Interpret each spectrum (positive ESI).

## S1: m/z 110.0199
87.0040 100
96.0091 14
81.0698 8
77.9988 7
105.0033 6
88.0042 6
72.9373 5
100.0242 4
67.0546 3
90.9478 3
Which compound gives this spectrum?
Reads as magnesium adduct ion (MgC2H4N3O+). A better scan would help confirm this. Observed at 74 s.

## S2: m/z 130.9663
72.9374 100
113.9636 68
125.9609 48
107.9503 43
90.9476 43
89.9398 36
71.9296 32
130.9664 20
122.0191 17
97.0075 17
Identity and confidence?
Likely inorganic or metal-containing ion. Observed at 76 s.

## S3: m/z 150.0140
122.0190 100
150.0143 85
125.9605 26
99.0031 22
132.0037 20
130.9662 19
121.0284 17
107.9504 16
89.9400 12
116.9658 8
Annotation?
Neutral losses: H2O to 132.0037, CO to 122.0190. No formula scored well. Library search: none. Observed at 85 s.

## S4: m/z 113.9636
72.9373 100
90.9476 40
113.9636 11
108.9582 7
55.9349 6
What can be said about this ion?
Likely inorganic or metal-containing ion. Observed at 91 s.

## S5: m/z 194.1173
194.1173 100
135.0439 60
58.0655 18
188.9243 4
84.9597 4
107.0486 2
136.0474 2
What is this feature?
[M]+ of C11H16NO2; best candidate, uncertain: (4-carboxyphenyl)methyl-trimethylazanium, C[N+](C)(C)Cc1ccc(C(=O)O)cc1. Observed at 94 s.
Chance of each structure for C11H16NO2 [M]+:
- 0.57 (4-carboxyphenyl)methyl-trimethylazanium, C[N+](C)(C)Cc1ccc(C(=O)O)cc1
- 0.06 (3-carboxyphenyl)methyl-trimethylazanium, C[N+](C)(C)Cc1cccc(C(=O)O)c1
- 0.37 other
Annotated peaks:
- m/z 58.0655 C3H8N+
- m/z 135.0439 C8H7O2+ (C3H9N lost)
- m/z 194.1173 C11H16NO2+ precursor

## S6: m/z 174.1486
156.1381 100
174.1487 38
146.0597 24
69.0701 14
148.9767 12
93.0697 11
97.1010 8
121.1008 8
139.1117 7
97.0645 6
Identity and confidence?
[M+H]+ of C9H19NO2; best candidate, uncertain: 9-aminononanoic acid, NCCCCCCCCC(=O)O. Observed at 105 s.
Chance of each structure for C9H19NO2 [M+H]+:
- 0.66 9-aminononanoic acid, NCCCCCCCCC(=O)O
- 0.34 other
Annotated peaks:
- m/z 69.0701 C5H9+
- m/z 93.0697 C7H9+ (C2H11NO2 lost)
- m/z 97.0645 C6H9O+ (C3H11NO lost)
- m/z 97.1010 C7H13+ (C2H7NO2 lost)
- m/z 121.1008 C9H13+ (2 H2O + NH3 lost)
- m/z 139.1117 C9H15O+ (H2O + NH3 lost)
- m/z 156.1381 C9H18NO+ (H2O lost)
- m/z 174.1487 C9H20NO2+ precursor

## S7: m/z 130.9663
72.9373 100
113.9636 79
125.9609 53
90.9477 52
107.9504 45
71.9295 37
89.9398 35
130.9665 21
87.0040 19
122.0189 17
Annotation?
Reads as iron adduct ion (FeC2H5NO2+). Observed at 107 s.

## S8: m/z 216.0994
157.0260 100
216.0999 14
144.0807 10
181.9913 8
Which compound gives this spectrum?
Likely formula C11H15NO2 ([M+Na]+, ion C11H15NNaO2+). A better scan would help confirm this. Observed at 116 s.
Annotated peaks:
- m/z 144.0807 C10H10N+ (CH5NaO2 lost)
- m/z 157.0260 C8H6NaO2+ (C3H9N lost)
- m/z 216.0999 C11H15NNaO2+ precursor

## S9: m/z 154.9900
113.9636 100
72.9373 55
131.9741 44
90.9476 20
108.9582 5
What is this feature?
Likely inorganic or metal-containing ion. Observed at 117 s.

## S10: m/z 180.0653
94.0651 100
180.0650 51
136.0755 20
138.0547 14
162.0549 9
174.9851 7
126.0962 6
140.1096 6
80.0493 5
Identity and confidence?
[M+H]+ of C9H9NO3, probably 4-Acetamidobenzoic acid, CC(=O)Nc1ccc(C(=O)O)cc1. Class: Benzene and substituted derivatives. Observed at 118 s.
Chance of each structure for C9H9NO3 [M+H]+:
- 0.90 4-Acetamidobenzoic acid, CC(=O)Nc1ccc(C(=O)O)cc1
- 0.10 other
Annotated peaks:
- m/z 80.0493 C5H6N+
- m/z 94.0651 C6H8N+ (C3H2O3 lost)
- m/z 136.0755 C8H10NO+ (CO2 lost)
- m/z 138.0547 C7H8NO2+ (C2H2O lost)
- m/z 162.0549 C9H8NO2+ (H2O lost)
- m/z 180.0650 C9H10NO3+ precursor

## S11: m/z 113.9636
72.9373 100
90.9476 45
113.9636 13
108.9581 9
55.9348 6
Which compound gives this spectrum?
Reads as iron adduct ion (FeC2H4NO+). Observed at 121 s.

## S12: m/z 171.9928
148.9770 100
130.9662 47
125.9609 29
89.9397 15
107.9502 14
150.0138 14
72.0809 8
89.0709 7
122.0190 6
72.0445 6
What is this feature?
Likely inorganic or metal-containing ion. Observed at 123 s.

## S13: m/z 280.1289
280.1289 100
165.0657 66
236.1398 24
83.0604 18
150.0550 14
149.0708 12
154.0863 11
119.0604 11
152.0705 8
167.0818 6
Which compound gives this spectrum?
Neutral losses: CO2 to 236.1398. Fragments with one fitting formula: 154.0863 C8H12NO2+, 152.0705 C8H10NO2+, 119.0604 C7H7N2+, 83.0604 C4H7N2+. No formula scored well. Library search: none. Observed at 124 s.

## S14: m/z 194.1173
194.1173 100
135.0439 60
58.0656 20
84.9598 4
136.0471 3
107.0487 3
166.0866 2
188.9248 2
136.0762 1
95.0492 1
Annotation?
[M]+ of C11H16NO2; best candidate, uncertain: (4-carboxyphenyl)methyl-trimethylazanium, C[N+](C)(C)Cc1ccc(C(=O)O)cc1. Observed at 124 s.
Chance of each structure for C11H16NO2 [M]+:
- 0.57 (4-carboxyphenyl)methyl-trimethylazanium, C[N+](C)(C)Cc1ccc(C(=O)O)cc1
- 0.06 (3-carboxyphenyl)methyl-trimethylazanium, C[N+](C)(C)Cc1cccc(C(=O)O)c1
- 0.37 other
Annotated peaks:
- m/z 58.0656 C3H8N+
- m/z 107.0487 C7H7O+ (C4H9NO lost)
- m/z 135.0439 C8H7O2+ (C3H9N lost)
- m/z 194.1173 C11H16NO2+ precursor

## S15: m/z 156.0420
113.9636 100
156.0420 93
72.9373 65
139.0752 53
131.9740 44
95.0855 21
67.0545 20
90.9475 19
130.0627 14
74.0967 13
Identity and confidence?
No formula scored well. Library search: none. Observed at 126 s.

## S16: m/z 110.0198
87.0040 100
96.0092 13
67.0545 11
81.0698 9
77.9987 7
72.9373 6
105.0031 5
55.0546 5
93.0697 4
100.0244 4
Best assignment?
Reads as magnesium adduct ion (MgC2H4N3O+). A better scan would help confirm this. Observed at 135 s.

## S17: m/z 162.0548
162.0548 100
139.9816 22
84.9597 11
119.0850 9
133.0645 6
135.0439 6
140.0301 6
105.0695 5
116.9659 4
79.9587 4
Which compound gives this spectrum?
Ion formula probably C9H8NO2+. A better scan would help confirm this. Observed at 136 s.

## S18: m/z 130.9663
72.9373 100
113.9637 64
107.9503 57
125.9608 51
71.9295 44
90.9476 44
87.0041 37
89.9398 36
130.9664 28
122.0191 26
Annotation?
Reads as iron adduct ion (FeC2H5NO2+). Observed at 137 s.

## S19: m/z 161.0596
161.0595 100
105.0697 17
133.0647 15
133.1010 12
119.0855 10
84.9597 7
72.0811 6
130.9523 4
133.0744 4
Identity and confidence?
Composition C10H9O2+; not identified further. Observed at 138 s.

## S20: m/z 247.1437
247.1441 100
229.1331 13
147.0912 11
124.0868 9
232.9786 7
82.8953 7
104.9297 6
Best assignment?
Ion formula probably C14H19N2O2+. Observed at 142 s.

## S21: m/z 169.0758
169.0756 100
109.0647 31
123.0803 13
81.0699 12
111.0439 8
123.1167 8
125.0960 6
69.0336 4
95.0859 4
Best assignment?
No formula scored well. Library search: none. Observed at 142 s.

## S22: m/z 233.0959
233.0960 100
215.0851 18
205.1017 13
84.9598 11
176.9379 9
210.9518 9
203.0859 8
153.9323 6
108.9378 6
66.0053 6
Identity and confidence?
Ion formula probably C17H13O+. Observed at 144 s.

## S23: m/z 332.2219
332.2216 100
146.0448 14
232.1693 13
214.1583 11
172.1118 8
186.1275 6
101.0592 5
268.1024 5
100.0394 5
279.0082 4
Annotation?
Ion formula probably C20H30NO3+. A better scan would help confirm this. Observed at 146 s.
Annotated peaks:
- m/z 100.0394 C4H6NO2+
- m/z 101.0592 C5H9O2+
- m/z 172.1118 C12H14N+
- m/z 186.1275 C13H16N+
- m/z 214.1583 C15H20N+
- m/z 232.1693 C15H22NO+
- m/z 332.2216 C20H30NO3+ precursor

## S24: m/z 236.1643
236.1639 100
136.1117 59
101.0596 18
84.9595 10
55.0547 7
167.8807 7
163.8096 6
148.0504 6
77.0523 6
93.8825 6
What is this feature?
Composition C14H22NO2+; not identified further. A better scan would help confirm this. Observed at 146 s.
Annotated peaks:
- m/z 55.0547 C4H7+
- m/z 101.0596 C5H9O2+
- m/z 136.1117 C9H14N+
- m/z 236.1639 C14H22NO2+ precursor

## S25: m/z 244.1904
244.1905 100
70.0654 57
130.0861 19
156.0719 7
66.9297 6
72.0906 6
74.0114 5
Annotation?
Likely formula C13H25NO3 ([M+H]+, ion C13H26NO3+). Observed at 147 s.
Annotated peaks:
- m/z 70.0654 C4H8N+
- m/z 130.0861 C6H12NO2+
- m/z 244.1905 C13H26NO3+ precursor

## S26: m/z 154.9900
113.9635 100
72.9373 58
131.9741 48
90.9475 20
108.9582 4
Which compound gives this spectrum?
Likely inorganic or metal-containing ion. Observed at 148 s.

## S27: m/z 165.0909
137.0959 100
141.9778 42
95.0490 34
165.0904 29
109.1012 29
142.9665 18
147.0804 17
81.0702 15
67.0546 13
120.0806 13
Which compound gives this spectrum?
Neutral losses: H2O to 147.0804, CO to 137.0959. Fragments with one fitting formula: 137.0959 C9H13O+, 120.0806 C8H10N+, 109.1012 C8H13+, 95.0490 C6H7O+, 81.0702 C6H9+, 67.0546 C5H7+. No formula scored well. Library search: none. Observed at 150 s.

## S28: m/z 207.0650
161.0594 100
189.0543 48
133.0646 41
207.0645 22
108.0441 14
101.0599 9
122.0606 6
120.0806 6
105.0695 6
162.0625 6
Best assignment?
Likely formula C11H10O4 ([M+H]+, ion C11H11O4+). Observed at 151 s.
Annotated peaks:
- m/z 105.0695 C8H9+
- m/z 133.0646 C9H9O+ (C2H2O3 lost)
- m/z 161.0594 C10H9O2+ (CH2O2 lost)
- m/z 189.0543 C11H9O3+ (H2O lost)
- m/z 207.0645 C11H11O4+ precursor

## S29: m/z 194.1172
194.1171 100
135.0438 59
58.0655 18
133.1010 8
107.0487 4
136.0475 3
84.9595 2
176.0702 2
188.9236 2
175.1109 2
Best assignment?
[M]+ of C11H16NO2; best candidate, uncertain: (4-carboxyphenyl)methyl-trimethylazanium, C[N+](C)(C)Cc1ccc(C(=O)O)cc1. Observed at 155 s.
Chance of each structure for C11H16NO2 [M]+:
- 0.55 (4-carboxyphenyl)methyl-trimethylazanium, C[N+](C)(C)Cc1ccc(C(=O)O)cc1
- 0.06 (3-carboxyphenyl)methyl-trimethylazanium, C[N+](C)(C)Cc1cccc(C(=O)O)c1
- 0.39 other
Annotated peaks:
- m/z 58.0655 C3H8N+
- m/z 107.0487 C7H7O+ (C4H9NO lost)
- m/z 133.1010 C10H13+ (CH3NO2 lost)
- m/z 135.0438 C8H7O2+ (C3H9N lost)
- m/z 194.1171 C11H16NO2+ precursor

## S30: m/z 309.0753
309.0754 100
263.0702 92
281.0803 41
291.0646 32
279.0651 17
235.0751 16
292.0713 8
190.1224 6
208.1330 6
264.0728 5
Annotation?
Likely formula C18H12O5 ([M+H]+, ion C18H13O5+). Observed at 155 s.
Chance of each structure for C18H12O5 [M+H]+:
- 0.06 4,9,11-trihydroxy-2-methyl-11H-benzo[b]fluorene-5,10-dione, Cc1cc(O)c2c(c1)C(O)C1=C2C(=O)c2cccc(O)c2C1=O
- 0.05 Lagumycin B, Cc1cc(O)c2c(c1)COC1=C2C(=O)c2cccc(O)c2C1=O
- 0.89 other
Annotated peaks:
- m/z 235.0751 C16H11O2+ (C2H2O3 lost)
- m/z 263.0702 C17H11O3+ (CH2O2 lost)
- m/z 279.0651 C17H11O4+ (CH2O lost)
- m/z 281.0803 C17H13O4+ (CO lost)
- m/z 291.0646 C18H11O4+ (H2O lost)
- m/z 309.0754 C18H13O5+ precursor

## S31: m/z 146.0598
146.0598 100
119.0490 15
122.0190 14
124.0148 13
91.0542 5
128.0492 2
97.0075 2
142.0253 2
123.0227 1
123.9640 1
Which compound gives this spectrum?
Composition C9H8NO+; not identified further. Observed at 156 s.

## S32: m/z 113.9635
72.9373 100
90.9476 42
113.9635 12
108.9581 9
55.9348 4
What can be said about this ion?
Reads as iron adduct ion (FeC2H4NO+). Observed at 159 s.

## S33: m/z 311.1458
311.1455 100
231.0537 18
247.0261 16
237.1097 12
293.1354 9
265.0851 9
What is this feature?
Composition C14H24NaO6+; not identified further. A better scan would help confirm this. Observed at 159 s.

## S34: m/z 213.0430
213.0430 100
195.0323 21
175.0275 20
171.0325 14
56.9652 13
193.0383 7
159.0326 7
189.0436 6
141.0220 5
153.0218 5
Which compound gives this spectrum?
Reads as calcium adduct ion (CaC8H13O4+). Observed at 159 s.

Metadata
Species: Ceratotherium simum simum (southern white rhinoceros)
Instrument: Q Exactive
Study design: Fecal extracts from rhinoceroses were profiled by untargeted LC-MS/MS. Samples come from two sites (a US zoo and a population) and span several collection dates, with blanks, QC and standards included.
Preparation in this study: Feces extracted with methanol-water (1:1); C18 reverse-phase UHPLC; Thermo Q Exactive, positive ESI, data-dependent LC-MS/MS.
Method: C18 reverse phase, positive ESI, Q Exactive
Setting: zoo
Health: healthy
Extract: methanol-water (1:1)
Latitude and longitude as deposited: 32.88 N, 117.23 W
Material: feces
Sex: female
Title: SD Zoo - Rhino fecal samples 2019
